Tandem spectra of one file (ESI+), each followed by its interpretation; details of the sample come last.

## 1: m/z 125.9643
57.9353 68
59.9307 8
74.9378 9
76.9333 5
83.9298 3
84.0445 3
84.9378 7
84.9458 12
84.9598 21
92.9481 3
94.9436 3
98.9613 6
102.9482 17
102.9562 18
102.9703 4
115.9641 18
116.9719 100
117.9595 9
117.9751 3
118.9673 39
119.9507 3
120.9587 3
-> Likely inorganic or metal-containing ion. Observed at 8.5 min.

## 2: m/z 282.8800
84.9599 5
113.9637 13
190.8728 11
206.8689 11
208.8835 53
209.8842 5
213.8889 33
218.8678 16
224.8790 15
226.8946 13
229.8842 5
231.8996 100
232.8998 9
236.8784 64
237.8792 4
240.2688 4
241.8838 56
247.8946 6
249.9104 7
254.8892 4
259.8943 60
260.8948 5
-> Likely inorganic or metal-containing ion. Observed at 11.9 min.

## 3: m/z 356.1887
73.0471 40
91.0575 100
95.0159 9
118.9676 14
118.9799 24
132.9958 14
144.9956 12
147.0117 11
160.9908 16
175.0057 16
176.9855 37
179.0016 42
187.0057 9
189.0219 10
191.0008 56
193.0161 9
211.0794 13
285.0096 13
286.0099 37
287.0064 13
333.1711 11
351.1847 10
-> No confident formula. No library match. Observed at 8.3 min.

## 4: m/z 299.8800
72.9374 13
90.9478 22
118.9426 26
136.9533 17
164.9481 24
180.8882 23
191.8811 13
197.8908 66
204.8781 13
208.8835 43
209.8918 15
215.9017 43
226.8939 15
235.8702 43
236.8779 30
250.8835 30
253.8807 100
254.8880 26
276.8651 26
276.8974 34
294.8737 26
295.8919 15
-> Likely inorganic or metal-containing ion. Observed at 11.9 min.

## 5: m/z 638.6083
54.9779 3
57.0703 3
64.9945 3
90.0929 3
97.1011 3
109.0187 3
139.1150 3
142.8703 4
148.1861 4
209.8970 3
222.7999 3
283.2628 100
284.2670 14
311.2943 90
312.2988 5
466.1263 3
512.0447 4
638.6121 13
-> Candidate ion formulas, none certain: C40H80NO4+ (score 0.68, explains 47%). Under C40H80NO4+: peaks explained: 311.2943 C20H39O2+, 283.2628 C18H35O2+. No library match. Observed at 9.5 min.

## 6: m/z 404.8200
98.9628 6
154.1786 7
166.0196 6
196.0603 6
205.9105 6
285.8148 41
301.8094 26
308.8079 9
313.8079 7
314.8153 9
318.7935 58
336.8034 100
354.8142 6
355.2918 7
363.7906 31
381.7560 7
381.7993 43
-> Likely inorganic or metal-containing ion. Observed at 12.0 min.

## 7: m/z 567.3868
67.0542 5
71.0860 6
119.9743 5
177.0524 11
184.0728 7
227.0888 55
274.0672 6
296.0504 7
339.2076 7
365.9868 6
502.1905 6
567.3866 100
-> By mass alone: 71.0860 C5H11+, 67.0542 C5H7+. No confident formula. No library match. Observed at 8.7 min.

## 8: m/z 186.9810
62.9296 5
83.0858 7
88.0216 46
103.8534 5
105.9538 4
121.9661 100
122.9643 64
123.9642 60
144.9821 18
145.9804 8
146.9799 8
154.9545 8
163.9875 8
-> Mass differences fit CH2O2 + H2O to 122.9643. No confident formula. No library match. Observed at 9.1 min.

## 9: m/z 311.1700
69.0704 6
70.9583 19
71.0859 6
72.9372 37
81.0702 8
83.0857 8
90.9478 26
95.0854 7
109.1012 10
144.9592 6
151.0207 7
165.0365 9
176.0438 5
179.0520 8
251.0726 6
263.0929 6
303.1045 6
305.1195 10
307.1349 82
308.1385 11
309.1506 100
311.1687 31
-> Ion formula probably C13H27O8+. This spectrum alone may not be enough to confirm it. Some main peaks are unassigned, so the spectrum may be mixed. Observed at 8.2 min.

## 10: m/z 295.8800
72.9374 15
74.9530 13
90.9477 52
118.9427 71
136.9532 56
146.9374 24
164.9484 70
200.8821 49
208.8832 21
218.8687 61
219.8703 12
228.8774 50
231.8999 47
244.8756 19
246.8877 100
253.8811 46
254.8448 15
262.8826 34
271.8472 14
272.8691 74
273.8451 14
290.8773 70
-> Likely inorganic or metal-containing ion. Observed at 11.9 min.

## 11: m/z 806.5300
80.8711 6
86.0965 65 C5H12N+
137.9457 6
146.9181 6
146.9815 13 C2H5NaO4P+
147.9884 7 C3H2NO6+
155.9305 6
164.2044 7
184.0733 100
217.1459 7
218.8536 6
431.2121 7
623.4661 42
715.9423 7
747.4618 8
803.3531 8
-> Ion formula probably C43H78NNaO9P+. Observed at 8.2 min.

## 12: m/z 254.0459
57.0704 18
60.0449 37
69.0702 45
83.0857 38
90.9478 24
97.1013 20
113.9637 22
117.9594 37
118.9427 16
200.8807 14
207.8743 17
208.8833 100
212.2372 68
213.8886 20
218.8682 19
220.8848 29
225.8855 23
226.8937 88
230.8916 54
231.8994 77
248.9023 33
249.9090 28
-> Likely inorganic or metal-containing ion. Observed at 11.8 min.

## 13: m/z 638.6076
113.9319 8
150.9185 6
240.9622 6
244.0731 8
283.2626 94 C18H35O2+
284.2668 9
311.2940 100 C20H39O2+
483.1501 7
638.6116 11 C40H80NO4+ precursor
-> Ion formula probably C40H80NO4+. Observed at 11.7 min.

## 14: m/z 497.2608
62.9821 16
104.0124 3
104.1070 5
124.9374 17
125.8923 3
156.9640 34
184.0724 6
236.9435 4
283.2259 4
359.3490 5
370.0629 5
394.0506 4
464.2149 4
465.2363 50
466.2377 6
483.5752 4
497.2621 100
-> Mass differences fit CH4O to 465.2363. By mass alone: 104.1070 C5H14NO+. No confident formula. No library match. Observed at 8.4 min.

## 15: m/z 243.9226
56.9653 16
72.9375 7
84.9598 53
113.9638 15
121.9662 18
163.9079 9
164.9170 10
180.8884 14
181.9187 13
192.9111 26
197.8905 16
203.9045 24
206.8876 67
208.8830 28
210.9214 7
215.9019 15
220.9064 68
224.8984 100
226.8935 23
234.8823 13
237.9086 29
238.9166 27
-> Likely inorganic or metal-containing ion. Observed at 12.0 min.

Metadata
Source: Mus musculus
MS platform: Q Exactive
Study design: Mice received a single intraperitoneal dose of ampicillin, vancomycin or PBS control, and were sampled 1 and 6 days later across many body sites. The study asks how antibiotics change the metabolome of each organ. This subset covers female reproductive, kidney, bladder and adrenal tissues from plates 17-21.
Sex: female
Extract: methanol-water (1:1)
Method: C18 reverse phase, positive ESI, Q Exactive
Material: kidney
Title: ABX 3D Mouse Plates 17-21
Accession: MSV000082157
